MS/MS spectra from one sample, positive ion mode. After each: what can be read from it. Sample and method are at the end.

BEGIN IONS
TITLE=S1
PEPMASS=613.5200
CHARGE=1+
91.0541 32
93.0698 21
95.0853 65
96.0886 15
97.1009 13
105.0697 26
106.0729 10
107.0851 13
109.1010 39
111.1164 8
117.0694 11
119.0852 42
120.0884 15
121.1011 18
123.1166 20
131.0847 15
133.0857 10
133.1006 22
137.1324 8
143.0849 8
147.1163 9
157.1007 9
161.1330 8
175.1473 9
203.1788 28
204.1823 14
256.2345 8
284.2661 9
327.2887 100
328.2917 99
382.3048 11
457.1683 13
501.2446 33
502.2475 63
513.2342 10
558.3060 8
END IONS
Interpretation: Small ions: 157.1007 C12H13+, 147.1163 C11H15+, 143.0849 C11H11+, 137.1324 C10H17+, 133.1006 C10H13+, 133.0857 C6H13O3+, 131.0847 C10H11+, 123.1166 C9H15+, 121.1011 C9H13+, 119.0852 C9H11+, 117.0694 C9H9+, 111.1164 C8H15+, 109.1010 C8H13+, 107.0851 C8H11+, 105.0697 C8H9+, 97.1009 C7H13+, 95.0853 C7H11+, 93.0698 C7H9+, 91.0541 C7H7+. Commonly read as 91.0541 (benzyl or tropylium), though other structures fit. Retention time: 2874 s.

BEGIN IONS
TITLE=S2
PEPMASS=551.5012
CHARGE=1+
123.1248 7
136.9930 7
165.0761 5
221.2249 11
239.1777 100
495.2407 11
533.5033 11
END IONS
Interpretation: Tentative composition C35H67O4+. Estimated probability 0.70. Retention time: 2883 s.
Peak formulas, by exact mass: 239.1777 C18H23+; 221.2249 C16H29+

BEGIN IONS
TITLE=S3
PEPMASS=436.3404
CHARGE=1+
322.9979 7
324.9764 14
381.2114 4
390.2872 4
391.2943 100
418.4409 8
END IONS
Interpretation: Tentative composition C26H46NO4+. This scan alone may not settle the call. Much of the strong signal is not assigned to this ion. Retention time: 2884 s.

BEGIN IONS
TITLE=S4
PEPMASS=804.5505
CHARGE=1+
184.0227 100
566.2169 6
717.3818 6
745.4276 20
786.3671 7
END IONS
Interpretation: Probably PC 38:7, C46H78NO8P, as [M+H]+. Estimated probability 0.71. Retention time: 2888 s.
Peak formulas, by exact mass: 184.0227 C7H6NO5+

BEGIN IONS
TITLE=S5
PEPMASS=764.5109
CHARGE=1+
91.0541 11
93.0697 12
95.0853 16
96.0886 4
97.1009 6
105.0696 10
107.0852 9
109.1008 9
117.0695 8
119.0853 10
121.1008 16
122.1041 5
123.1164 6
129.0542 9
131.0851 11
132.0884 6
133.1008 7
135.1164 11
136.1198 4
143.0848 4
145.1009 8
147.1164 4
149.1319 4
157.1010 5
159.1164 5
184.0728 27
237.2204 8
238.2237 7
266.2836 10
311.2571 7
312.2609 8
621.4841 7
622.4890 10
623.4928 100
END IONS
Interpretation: Neutral losses: C2H8NO4P to 623.4928. Small ions: 145.1009 C11H13+, 135.1164 C10H15+, 133.1008 C10H13+, 131.0851 C10H11+, 129.0542 C6H9O3+, 123.1164 C9H15+, 121.1008 C9H13+, 119.0853 C9H11+, 117.0695 C9H9+, 109.1008 C8H13+, 107.0852 C8H11+, 105.0696 C8H9+, 97.1009 C7H13+, 95.0853 C7H11+, 93.0697 C7H9+, 91.0541 C7H7+. Retention time: 2890 s.

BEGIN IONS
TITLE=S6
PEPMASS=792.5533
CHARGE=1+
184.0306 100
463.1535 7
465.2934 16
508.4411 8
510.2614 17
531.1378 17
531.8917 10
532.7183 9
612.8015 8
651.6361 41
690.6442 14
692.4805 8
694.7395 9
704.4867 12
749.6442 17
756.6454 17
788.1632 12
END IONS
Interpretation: Tentative composition C45H79NO8P+. This scan alone may not settle the call. Retention time: 2893 s.

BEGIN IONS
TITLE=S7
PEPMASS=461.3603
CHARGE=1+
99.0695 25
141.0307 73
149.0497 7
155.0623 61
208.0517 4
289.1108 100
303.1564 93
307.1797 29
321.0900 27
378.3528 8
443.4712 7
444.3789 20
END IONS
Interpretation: The ion is C29H49O4+. This scan alone may not settle the call. Much of the strong signal is not assigned to this ion. Retention time: 2903 s.

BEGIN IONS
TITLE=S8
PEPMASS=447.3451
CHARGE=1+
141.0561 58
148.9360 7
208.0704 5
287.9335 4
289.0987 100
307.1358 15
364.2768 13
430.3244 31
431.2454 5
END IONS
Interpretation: Tentative composition C28H47O4+. This scan alone may not settle the call. Much of the strong signal is not assigned to this ion. Retention time: 2903 s.

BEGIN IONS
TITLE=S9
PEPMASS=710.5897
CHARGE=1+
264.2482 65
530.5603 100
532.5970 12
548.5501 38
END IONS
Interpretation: The ion is C42H80NO7+. This scan alone may not settle the call. Retention time: 2903 s.

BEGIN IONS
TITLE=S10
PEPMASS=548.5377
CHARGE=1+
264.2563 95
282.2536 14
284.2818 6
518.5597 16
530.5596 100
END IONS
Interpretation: The ion is C36H70NO2+. This scan alone may not settle the call. Much of the strong signal is not assigned to this ion. Retention time: 2905 s.

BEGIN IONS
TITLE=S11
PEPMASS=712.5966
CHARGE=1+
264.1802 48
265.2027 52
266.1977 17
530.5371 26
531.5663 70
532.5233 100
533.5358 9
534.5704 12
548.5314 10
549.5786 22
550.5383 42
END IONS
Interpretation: Tentative composition C42H80NO7+. What was isolated is the M+2 isotope of that ion. Retention time: 2911 s.

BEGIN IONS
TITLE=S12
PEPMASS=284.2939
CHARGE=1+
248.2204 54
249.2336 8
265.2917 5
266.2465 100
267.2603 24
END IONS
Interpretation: Tentative composition C18H38NO+. This scan alone may not settle the call. Much of the strong signal is not assigned to this ion. Retention time: 2914 s.

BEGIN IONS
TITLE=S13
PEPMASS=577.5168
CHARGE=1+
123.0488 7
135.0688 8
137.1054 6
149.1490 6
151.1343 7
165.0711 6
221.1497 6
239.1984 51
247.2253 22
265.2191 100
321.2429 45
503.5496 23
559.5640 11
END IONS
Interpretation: The ion is C37H69O4+. This scan alone may not settle the call. Retention time: 2915 s.

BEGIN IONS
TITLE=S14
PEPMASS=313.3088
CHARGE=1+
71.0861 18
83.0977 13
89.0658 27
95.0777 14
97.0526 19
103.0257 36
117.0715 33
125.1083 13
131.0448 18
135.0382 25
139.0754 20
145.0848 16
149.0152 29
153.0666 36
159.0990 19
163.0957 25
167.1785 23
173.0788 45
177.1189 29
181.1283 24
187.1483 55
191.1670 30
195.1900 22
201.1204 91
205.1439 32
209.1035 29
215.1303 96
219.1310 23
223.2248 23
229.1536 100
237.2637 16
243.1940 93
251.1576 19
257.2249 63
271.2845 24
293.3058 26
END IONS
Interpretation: Tentative composition C20H41O2+. Much of the strong signal is not assigned to this ion. Retention time: 2916 s.

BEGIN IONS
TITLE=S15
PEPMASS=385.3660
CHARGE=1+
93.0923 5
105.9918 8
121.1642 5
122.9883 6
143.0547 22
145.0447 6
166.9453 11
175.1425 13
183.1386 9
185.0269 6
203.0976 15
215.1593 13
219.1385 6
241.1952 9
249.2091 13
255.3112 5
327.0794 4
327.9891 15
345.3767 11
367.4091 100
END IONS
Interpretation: Tentative composition C24H49O3+. Another ion of the same compound would help confirm this. Much of the strong signal is not assigned to this ion. Retention time: 2918 s.

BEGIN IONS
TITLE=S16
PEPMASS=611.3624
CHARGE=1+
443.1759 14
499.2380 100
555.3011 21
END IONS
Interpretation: Tentative composition C40H52O3P+. Likely class: Benzene and substituted derivatives. Estimated probability 0.66. Retention time: 2918 s.
Peak formulas, by exact mass: 555.3011 C36H44O3P+ loss of C4H8; 499.2380 C32H36O3P+; 443.1759 C28H28O3P+
Candidates for C40H51O3P [M+H]+, with the chance of each: 0.10 CC(C)(C)c1ccc(OP(Oc2ccc(-c3ccccc3)cc2)Oc2ccc(C(C)(C)C)cc2C(C)(C)C)c(C(C)(C)C)c1 (in silico); 0.90 something else

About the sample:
Organism: Mus musculus
Instrument: LTQ Orbitrap Velos
Sample metadata: treatment: wild-type West Nile virus; extract: MPLEx chloroform/methanol, lipid phase; method: LC-MS/MS lipidomics, positive mode, C18 150 mm; strain: C57BL/6J; material: brain cortex; time: 6 days
Project: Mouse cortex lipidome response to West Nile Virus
